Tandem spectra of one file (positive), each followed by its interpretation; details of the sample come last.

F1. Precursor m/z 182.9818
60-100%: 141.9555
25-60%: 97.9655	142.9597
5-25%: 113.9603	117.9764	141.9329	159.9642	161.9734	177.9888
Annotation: Likely inorganic or metal-containing ion. A better scan would help confirm this. Confidence 0.72. Retention 46 s.

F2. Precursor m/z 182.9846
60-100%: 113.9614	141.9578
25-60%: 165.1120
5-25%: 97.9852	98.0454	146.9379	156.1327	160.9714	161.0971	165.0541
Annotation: Likely inorganic or metal-containing ion. A better scan would help confirm this. Confidence 0.70. Retention 57 s.

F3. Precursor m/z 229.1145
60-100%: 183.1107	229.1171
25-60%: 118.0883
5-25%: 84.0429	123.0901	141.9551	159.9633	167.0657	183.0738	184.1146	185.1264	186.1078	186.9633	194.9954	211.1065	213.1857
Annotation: Mass differences fit HNCO to 186.1078, CO2 to 185.1264, CH2O2 to 183.1107, C2H6O to 183.0738. No confident formula. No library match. Retention 58 s.

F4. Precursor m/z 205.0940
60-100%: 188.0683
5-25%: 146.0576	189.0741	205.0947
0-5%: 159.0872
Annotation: Tentative composition C9H14N2NaO2+. This ion alone may not settle the call. Confidence 0.67. Retention 62 s.
Fragment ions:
- 205.0947 = C9H14N2NaO2+ precursor
- 188.0683 = C9H11NNaO2+ loss of NH3
- 159.0872 = C8H12N2Na+ loss of CH2O2
- 146.0576 = C7H9NNaO+ loss of C2H5NO

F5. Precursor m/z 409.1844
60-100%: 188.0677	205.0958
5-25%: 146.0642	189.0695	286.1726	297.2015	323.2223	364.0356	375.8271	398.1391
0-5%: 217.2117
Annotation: Tentative composition C22H25N4O4+. A better scan would help confirm this. Confidence 0.79. Retention 82 s.
Fragment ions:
- 205.0958 = C11H13N2O2+
- 188.0677 = C6H10N3O4+

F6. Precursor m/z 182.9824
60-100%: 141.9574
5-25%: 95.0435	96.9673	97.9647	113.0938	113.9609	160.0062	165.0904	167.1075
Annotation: Likely inorganic or metal-containing ion. A better scan would help confirm this. Confidence 0.78. Retention 104 s.

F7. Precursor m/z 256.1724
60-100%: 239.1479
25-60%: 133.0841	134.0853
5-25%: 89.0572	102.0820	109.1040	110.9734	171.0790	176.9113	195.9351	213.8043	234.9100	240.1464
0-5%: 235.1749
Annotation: Likely pentaethylene glycol, OCCOCCOCCOCCOCCO (C10H22O6, [M+NH4]+). A better scan would help confirm this. Confidence 0.76. Retention 108 s.
Chance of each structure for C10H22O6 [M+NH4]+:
- pentaethylene glycol, OCCOCCOCCOCCOCCO (0.76)
- none of these (0.24)
Fragment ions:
- 240.1464 = C9H22NO6+ loss of CH4
- 239.1479 = C10H23O6+ loss of NH3
- 133.0841 = C6H13O3+ (*CCOCCOCCO)

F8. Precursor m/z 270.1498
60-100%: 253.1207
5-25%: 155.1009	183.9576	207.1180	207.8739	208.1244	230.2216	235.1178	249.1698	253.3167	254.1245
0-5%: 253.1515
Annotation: Candidate ion formulas, none certain: C17H20NO2+ 0.80. If right, neutral C17H19NO2, [M+H]+. If C17H20NO2+: main product ions: 253.1207 C17H17O2+, 207.1180 C16H15+. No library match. Retention 110 s.

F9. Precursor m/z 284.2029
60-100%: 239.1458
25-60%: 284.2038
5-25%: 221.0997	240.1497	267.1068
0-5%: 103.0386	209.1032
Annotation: Ion C12H30NO6+, likely [M+NH4]+ of C12H26O6; structure open. Likely class: Organooxygen compounds. A better scan would help confirm this. Confidence 0.81. Retention 110 s.
Chance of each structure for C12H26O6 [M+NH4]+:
- 3,6,9,12,15-Pentaoxaheptadecan-1-ol, CCOCCOCCOCCOCCOCCO (0.44)
- none of these (0.56)
Fragment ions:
- 284.2038 = C12H30NO6+ precursor
- 239.1458 = C10H23O6+ loss of C2H7N
- 103.0386 = C4H7O3+ loss of C8H23NO3

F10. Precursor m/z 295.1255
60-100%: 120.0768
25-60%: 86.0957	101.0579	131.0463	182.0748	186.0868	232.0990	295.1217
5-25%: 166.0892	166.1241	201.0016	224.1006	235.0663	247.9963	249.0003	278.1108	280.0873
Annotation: Small ions: 166.1241 C10H16NO+, 86.0957 C5H12N+. Possible markers: 86.0957 (leucine or isoleucine immonium). No confident formula. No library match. Retention 114 s.

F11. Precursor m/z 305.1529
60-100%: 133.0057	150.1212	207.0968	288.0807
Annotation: Tentative composition C12H26NaO7+. This ion alone may not settle the call. Retention 114 s.

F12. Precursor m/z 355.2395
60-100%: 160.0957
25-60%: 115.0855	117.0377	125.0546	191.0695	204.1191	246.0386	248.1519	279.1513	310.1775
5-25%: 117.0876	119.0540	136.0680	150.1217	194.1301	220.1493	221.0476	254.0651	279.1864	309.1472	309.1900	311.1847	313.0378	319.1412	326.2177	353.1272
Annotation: Small ions: 150.1217 C5H16N3O2+, 115.0855 C5H11N2O+. No confident formula. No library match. Retention 124 s.

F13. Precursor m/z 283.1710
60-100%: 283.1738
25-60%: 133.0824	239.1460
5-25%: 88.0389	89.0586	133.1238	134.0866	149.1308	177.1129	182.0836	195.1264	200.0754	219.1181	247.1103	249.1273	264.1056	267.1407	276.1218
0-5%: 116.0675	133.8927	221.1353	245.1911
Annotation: Small ions: 133.1238 C7H17O2+, 89.0586 C4H9O2+, 88.0389 C3H6NO2+. Possible markers: 89.0586 (polyethylene glycol unit). No confident formula. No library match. Retention 124 s.

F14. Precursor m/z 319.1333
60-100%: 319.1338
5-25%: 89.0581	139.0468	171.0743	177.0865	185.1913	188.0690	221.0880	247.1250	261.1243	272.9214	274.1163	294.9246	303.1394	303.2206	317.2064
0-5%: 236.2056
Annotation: Tentative composition C19H20NaO3+. This ion alone may not settle the call. Retention 126 s.

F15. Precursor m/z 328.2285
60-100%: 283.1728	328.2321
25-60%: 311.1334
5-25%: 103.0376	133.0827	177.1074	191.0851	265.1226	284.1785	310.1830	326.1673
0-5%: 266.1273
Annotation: Ion C14H34NO7+, likely [M+NH4]+ of C14H30O7; structure open. A better scan would help confirm this. Confidence 0.73. Retention 130 s.
Chance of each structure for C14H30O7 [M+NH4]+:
- CCOCCOCCOCCOCCOCCOCCO (0.44)
- none of these (0.56)
Fragment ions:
- 328.2321 = C14H34NO7+ precursor
- 283.1728 = C12H27O7+ loss of C2H7N
- 103.0376 = C4H7O3+

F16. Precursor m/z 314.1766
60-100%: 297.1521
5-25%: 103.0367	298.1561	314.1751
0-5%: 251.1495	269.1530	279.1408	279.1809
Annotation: Composition C19H24NO3+; not identified further. A better scan would help confirm this. Retention 130 s.

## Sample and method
Sample origin: Homo sapiens
Instrument: maXis
Preparation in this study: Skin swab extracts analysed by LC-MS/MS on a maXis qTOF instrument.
Sample: material: skin swab extract
Project: skin swabs
Repository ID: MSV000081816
